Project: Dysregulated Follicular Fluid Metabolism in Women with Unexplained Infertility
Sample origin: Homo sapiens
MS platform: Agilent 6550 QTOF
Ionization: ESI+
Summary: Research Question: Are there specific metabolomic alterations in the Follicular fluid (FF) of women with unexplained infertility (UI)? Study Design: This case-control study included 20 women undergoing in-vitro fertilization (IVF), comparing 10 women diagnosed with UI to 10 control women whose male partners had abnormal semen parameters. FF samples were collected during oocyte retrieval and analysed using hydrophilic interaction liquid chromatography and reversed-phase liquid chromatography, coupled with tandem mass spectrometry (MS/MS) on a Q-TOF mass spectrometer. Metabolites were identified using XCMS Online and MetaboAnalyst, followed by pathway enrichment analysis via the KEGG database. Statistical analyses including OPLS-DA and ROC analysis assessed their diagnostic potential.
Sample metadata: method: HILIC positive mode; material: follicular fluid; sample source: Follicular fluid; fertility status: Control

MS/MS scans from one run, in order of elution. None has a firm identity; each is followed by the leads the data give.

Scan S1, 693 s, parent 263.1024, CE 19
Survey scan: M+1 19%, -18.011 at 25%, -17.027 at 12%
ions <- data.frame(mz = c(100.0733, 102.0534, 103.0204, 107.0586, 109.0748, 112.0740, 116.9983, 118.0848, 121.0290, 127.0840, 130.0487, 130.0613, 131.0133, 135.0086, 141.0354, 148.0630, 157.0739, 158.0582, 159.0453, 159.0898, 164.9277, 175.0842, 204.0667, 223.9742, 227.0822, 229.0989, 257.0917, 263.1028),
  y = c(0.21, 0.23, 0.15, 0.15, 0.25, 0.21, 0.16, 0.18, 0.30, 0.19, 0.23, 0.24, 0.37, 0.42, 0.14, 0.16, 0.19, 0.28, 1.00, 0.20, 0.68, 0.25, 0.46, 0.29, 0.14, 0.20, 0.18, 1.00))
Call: Precursor loses 2 H2O to 227.0822. By mass alone: 159.0898 C10H11N2+, 157.0739 C10H9N2+, 130.0487 C5H8NO3+, 109.0748 C6H9N2+, 107.0586 C6H7N2+, 102.0534 C4H8NO2+. No confident formula. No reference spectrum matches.

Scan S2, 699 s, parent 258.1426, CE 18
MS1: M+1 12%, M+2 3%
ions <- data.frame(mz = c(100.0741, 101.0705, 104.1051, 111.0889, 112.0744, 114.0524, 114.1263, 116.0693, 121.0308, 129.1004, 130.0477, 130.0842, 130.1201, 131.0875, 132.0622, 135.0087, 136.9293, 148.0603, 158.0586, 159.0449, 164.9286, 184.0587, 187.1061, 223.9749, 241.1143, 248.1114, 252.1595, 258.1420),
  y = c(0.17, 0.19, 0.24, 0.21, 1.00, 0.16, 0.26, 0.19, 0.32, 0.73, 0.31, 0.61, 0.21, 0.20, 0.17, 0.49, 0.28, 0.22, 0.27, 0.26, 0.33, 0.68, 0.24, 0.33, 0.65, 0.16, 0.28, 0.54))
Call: Tentative composition C11H20N3O4+. This scan alone may not settle the call.

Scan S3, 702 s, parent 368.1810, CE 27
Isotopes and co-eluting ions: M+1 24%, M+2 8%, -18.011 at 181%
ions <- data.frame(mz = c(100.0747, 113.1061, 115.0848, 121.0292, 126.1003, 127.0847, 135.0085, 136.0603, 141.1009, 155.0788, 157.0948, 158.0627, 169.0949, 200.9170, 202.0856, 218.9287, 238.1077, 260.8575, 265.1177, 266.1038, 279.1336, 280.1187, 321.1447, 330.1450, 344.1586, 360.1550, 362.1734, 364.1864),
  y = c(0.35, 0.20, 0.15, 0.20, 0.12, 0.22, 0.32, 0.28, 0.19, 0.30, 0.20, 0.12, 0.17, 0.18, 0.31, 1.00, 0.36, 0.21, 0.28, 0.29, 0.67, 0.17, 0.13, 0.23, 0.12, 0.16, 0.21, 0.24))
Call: By mass alone: 115.0848 C5H11N2O+, 113.1061 C6H13N2+. No confident formula. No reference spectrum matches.

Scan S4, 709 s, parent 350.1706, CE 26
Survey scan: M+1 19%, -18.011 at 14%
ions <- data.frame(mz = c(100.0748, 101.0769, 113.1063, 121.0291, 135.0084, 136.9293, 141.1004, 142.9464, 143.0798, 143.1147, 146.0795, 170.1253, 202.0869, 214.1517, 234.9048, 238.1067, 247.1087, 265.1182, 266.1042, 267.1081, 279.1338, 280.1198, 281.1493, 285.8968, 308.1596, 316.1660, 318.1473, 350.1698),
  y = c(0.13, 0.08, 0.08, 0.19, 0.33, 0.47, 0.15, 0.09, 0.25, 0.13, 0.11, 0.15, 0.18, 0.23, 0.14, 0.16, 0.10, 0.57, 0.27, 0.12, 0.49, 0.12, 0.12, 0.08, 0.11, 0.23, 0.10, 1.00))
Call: Precursor loses C2H2O to 308.1596. By mass alone: 146.0795 C6H12NO3+, 143.0798 C6H11N2O2+, 113.1063 C6H13N2+. No confident formula. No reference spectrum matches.

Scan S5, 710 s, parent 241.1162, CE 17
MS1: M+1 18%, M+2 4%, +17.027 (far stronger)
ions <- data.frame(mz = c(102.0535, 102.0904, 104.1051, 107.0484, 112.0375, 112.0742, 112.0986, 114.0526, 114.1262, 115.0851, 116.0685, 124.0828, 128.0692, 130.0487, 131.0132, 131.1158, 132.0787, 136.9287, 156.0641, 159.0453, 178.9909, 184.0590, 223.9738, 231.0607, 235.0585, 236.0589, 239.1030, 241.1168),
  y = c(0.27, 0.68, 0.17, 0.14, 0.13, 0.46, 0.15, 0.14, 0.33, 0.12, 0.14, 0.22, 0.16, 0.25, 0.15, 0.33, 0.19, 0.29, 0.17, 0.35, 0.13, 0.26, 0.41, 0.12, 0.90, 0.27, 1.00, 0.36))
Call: Tentative composition C11H17N2O4+. Another ion of the same compound would help confirm this.

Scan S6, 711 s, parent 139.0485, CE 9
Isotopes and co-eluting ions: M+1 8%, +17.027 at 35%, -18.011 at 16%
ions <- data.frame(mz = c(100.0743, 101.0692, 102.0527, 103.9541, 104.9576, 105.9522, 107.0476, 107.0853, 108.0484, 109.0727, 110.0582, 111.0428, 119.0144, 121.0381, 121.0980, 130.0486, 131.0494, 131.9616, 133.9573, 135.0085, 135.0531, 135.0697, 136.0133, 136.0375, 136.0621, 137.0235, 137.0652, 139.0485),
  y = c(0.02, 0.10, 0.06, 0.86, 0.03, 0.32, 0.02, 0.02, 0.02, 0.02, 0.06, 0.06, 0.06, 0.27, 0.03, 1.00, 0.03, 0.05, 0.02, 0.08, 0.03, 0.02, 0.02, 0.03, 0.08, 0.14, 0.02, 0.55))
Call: Precursor loses H2O to 121.0381. No confident formula. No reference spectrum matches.

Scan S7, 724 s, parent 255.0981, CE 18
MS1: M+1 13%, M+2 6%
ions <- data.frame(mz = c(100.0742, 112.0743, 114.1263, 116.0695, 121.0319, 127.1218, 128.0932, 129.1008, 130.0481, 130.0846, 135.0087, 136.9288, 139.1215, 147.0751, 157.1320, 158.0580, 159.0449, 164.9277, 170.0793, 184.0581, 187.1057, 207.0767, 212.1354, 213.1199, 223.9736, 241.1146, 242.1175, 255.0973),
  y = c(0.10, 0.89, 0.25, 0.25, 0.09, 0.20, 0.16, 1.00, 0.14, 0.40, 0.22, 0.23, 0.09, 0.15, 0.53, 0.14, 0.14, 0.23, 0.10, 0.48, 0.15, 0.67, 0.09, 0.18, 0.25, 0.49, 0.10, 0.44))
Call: By mass alone: 147.0751 C5H11N2O3+, 139.1215 C8H15N2+, 127.1218 C7H15N2+, 116.0695 C5H10NO2+, 114.1263 C7H16N+. No confident formula. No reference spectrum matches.

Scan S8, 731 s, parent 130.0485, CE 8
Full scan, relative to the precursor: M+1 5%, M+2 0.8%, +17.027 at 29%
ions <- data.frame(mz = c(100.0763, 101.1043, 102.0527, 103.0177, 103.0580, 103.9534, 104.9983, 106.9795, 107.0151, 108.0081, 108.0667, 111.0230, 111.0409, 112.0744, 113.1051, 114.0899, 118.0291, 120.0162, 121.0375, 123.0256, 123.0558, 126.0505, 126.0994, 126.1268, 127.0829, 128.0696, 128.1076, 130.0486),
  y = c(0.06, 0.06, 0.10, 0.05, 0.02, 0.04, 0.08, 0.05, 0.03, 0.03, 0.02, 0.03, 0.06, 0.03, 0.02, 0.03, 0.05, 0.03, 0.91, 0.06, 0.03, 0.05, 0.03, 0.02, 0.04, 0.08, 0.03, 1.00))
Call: Ion formula C5H8NO3+; adduct and structure open. May be an in-source fragment.
